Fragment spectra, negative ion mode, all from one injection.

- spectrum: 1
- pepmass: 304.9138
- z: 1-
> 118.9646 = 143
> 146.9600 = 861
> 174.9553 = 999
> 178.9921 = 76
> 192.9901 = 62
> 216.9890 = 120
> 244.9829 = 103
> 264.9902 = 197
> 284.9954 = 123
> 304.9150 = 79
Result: Likely inorganic or metal-containing ion. The spectrum may be mixed. RT 482 s. Energy setting: 40.

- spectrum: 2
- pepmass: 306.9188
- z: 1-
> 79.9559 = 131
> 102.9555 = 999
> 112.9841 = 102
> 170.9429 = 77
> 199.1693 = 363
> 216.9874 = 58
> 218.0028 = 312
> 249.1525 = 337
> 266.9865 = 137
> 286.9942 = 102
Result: Likely inorganic or metal-containing ion. This scan alone may not settle the call. RT 483 s. Energy setting: 40.

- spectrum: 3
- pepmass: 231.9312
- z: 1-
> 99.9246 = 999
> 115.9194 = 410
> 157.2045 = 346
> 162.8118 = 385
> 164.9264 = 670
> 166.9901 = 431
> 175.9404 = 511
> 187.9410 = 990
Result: Likely inorganic or metal-containing ion. RT 483 s. Energy setting: 40.

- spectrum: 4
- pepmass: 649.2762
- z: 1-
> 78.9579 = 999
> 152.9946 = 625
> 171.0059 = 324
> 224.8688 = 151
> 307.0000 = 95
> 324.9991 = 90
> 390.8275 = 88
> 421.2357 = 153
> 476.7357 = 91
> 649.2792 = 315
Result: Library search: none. Tentative formulas, best first: C27H47N4O10P2- 0.48. RT 483 s. Energy setting: 40.

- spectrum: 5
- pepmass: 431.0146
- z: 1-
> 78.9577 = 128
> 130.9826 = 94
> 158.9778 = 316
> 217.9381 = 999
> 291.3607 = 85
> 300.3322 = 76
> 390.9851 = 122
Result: Likely inorganic or metal-containing ion. The spectrum may be mixed. RT 483 s. Energy setting: 40.

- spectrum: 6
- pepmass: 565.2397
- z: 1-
> 59.0125 = 30
> 78.9578 = 400 (O3P-)
> 96.9684 = 47 (H2O4P-)
> 152.9948 = 999
> 171.0063 = 26
> 269.2127 = 31
> 381.2044 = 323
> 497.2537 = 72
Result: Ion formula probably C23H43NaO12P-. This ion alone may not settle the call. The spectrum may be mixed. RT 483 s. Energy setting: 40.

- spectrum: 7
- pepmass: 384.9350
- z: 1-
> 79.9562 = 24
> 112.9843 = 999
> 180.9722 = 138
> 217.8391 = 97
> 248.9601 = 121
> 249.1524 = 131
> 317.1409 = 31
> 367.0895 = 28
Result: Probably not a sample metabolite as such: salt cluster ion, C6O6F9Na2-. RT 484 s. Energy setting: 40.

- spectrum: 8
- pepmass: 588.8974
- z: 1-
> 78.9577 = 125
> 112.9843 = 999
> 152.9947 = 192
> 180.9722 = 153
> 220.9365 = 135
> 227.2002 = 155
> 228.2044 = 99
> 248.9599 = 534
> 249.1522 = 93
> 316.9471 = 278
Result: Probably not a sample metabolite as such: salt cluster ion, C9H9O18Na8-. RT 484 s. Energy setting: 40.

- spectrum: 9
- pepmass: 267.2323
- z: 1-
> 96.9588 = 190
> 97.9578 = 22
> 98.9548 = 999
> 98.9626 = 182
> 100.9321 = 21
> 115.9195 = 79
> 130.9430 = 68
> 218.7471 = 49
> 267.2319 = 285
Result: Ion formula C17H31O2-; adduct and structure open. This scan alone may not settle the call. The spectrum may be mixed. RT 484 s. Energy setting: 40.

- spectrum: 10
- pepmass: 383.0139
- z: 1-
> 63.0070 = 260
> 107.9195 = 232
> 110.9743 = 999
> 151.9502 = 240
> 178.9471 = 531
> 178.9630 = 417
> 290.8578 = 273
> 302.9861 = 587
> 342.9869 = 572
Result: Likely inorganic or metal-containing ion. This scan alone may not settle the call. The spectrum may be mixed. RT 484 s. Energy setting: 40.

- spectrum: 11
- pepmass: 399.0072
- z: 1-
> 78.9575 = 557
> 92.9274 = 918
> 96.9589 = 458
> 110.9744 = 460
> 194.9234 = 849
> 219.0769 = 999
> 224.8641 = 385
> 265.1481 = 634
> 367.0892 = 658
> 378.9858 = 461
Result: Likely inorganic or metal-containing ion. The spectrum may be mixed. RT 485 s. Energy setting: 40.

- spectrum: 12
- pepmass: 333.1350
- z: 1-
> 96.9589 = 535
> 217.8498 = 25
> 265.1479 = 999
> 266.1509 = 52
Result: Ion formula C13H26NaO6S-; adduct and structure open. This ion alone may not settle the call. RT 485 s. Energy setting: 40.

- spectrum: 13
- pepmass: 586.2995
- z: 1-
> 78.9578 = 149 (O3P-)
> 122.0000 = 62 (C2H5NO3P-)
> 140.0108 = 25
> 152.9947 = 232 (C3H6O5P-)
> 196.0370 = 97 (C5H11NO5P-)
> 227.2012 = 999 (C14H27O2-)
> 228.2042 = 31
> 268.0590 = 56
> 424.2468 = 327 (C19H39NO7P-)
> 586.2995 = 375 (precursor)
Result: Ion formula probably C25H49NO12P-. RT 485 s. Energy setting: 40.
Structure candidates for C25H50NO12P [M-H]-, most likely first: CCCCCCCCCCCCCC(=O)OCC(O)COP(=O)(O)OCCNCC1(O)OCC(O)C(O)C1O (in silico), p=0.10; none of these, p=0.90

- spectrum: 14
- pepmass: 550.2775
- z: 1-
> 78.9578 = 271 (O3P-)
> 152.9948 = 290 (C3H6O5P-)
> 218.0019 = 174
> 218.0435 = 63
> 225.1855 = 999 (C14H25O2-)
> 225.2087 = 77
> 227.2016 = 170 (C14H27O2-)
> 267.2340 = 178
> 268.2363 = 224
> 292.0602 = 55
Result: Ion formula probably C25H45NO10P-. RT 485 s. Energy setting: 40.

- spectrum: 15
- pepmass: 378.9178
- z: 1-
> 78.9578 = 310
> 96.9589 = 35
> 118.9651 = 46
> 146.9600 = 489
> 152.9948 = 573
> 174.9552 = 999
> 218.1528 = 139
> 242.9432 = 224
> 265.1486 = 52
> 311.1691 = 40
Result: Likely inorganic or metal-containing ion. RT 486 s. Energy setting: 40.

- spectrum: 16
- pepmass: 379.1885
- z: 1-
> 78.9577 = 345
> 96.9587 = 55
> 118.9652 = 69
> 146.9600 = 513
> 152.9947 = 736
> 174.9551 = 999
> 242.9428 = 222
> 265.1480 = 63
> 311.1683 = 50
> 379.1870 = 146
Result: Ion formula C17H32O7P-; adduct and structure open. Some main peaks are unassigned, so the spectrum may be mixed. The spectrum may be mixed. RT 486 s. Energy setting: 40.

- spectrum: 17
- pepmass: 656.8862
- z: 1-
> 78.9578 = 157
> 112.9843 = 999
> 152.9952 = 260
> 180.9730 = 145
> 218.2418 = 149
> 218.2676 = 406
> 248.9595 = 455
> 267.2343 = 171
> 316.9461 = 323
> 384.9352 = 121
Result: Likely inorganic or metal-containing ion. RT 486 s. Energy setting: 40.

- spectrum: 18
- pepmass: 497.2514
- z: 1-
> 59.0126 = 732 (C2H3O2-)
> 78.9577 = 181 (O3P-)
> 152.9946 = 390 (C3H6O5P-)
> 171.0051 = 29 (C3H8O6P-)
> 220.8569 = 75
> 227.0318 = 68 (C6H12O7P-)
> 245.0424 = 36
> 269.2120 = 657 (C16H29O3-)
> 269.2464 = 24
> 497.2517 = 999 (precursor)
Result: Ion formula probably C22H42O10P-. RT 487 s. Energy setting: 40.

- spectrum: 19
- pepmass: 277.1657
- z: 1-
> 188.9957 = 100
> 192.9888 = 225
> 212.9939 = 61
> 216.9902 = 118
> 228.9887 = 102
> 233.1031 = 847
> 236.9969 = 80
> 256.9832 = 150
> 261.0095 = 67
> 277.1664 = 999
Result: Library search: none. Tentative formulas, best first: C13H25O6- 0.29. RT 487 s. Energy setting: 40.

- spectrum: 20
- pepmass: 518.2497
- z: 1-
> 78.9577 = 999 (O3P-)
> 152.9948 = 947
> 192.9879 = 256 (C3H7NaO6P-)
> 217.9831 = 243 (C4H6NNaO6P-)
> 225.1856 = 462 (C14H25O2-)
> 272.0295 = 119
> 290.0415 = 157
> 458.2321 = 132
> 500.2428 = 155
> 518.2518 = 313 (precursor)
Result: Tentatively the lipid LPS 16:0 (C22H44NO9P, [M+Na-2H]-). This ion alone may not settle the call. RT 488 s. Energy setting: 40.

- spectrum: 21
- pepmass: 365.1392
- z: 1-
> 160.9748 = 26
> 183.0112 = 259 (C8H7O3S-)
> 297.1526 = 999 (C16H25O3S- loss of CHNaO2)
> 298.1552 = 27
Result: Ion formula probably C17H26NaO5S-. This ion alone may not settle the call. RT 488 s. Energy setting: 40.

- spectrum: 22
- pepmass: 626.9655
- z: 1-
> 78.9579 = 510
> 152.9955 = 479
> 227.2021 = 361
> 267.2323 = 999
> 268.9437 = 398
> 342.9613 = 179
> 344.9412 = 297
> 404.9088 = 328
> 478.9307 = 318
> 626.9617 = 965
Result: Likely inorganic or metal-containing ion. The spectrum may be mixed. RT 489 s. Energy setting: 40.

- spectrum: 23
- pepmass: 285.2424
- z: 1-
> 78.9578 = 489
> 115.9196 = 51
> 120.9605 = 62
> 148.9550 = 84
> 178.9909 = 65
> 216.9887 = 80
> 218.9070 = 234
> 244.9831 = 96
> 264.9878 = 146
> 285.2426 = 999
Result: Ion formula probably C17H33O3-. The call may need more than this one scan. RT 489 s. Energy setting: 40.

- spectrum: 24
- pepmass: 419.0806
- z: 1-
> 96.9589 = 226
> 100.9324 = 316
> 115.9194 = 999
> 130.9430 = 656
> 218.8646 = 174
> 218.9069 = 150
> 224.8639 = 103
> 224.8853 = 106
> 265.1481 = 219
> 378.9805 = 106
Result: Likely inorganic or metal-containing ion. The spectrum may be mixed. RT 489 s. Energy setting: 40.

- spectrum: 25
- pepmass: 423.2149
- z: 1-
> 78.9578 = 192 (O3P-)
> 152.9946 = 332 (C3H6O5P-)
> 220.9931 = 41
> 221.0191 = 30
> 225.1855 = 38
> 226.1889 = 59
> 227.1750 = 33
> 227.2012 = 999 (C14H27O2-)
> 255.2329 = 126 (C16H31O2-)
> 402.9890 = 23
Result: Ion formula probably C19H36O8P-. The spectrum may be mixed. RT 489 s. Energy setting: 40.

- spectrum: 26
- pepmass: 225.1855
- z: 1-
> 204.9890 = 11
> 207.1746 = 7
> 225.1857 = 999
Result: Ion formula probably C14H25O2-. RT 490 s. Energy setting: 40.

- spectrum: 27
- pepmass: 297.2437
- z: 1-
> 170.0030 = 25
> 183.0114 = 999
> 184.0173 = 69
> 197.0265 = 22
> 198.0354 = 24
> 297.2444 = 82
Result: Ion C18H33O3-, likely [M-H]- of C18H34O3; structure open. The spectrum may be mixed. RT 491 s. Energy setting: 40.

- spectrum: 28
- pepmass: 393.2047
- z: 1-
> 78.9577 = 25
> 110.9840 = 23
> 185.0210 = 26
> 225.1856 = 999 (C14H25O2-)
> 393.2043 = 121 (precursor)
Result: Ion C18H34O7P-, likely [M-H]- of C18H35O7P; structure open. RT 491 s. Energy setting: 40.
Structure candidates for C18H35O7P [M-H]-, most likely first: CCCCC=CCCCCCCCC(=O)OCC(O)COP(=O)(O)OC (in silico), p=0.11; CCCCC=CCCCCCCCC(=O)OC(CO)COP(=O)(O)OC (in silico), p=0.07; none of these, p=0.82

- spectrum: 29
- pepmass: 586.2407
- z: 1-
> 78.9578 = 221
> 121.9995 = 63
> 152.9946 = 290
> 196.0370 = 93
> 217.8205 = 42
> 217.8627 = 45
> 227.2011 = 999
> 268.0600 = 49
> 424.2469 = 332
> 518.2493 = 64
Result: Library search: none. Tentative formulas, best first: C27H41NO11P- 0.47. The spectrum may be mixed. RT 491 s. Energy setting: 40.

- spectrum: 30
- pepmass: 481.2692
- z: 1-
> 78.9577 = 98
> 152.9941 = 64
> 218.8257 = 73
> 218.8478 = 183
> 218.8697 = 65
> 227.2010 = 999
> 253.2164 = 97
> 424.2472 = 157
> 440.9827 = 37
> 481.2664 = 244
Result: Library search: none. Tentative formulas, best first: C28H37N2O5- 0.18. RT 492 s. Energy setting: 40.

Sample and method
Organism: Edwardsiella tarda
Instrument: Agilent 6470A
Sample metadata: medium: M9 minimal medium; material: Bacterial cells; strain: ATCC 15947; treatment: control (no arginine); time: 5 h; chromatography: Normal phase; Agilent ZORBAX Eclipse Plus C18 (100 x 2.1 mm, 3.5 µm)
Title: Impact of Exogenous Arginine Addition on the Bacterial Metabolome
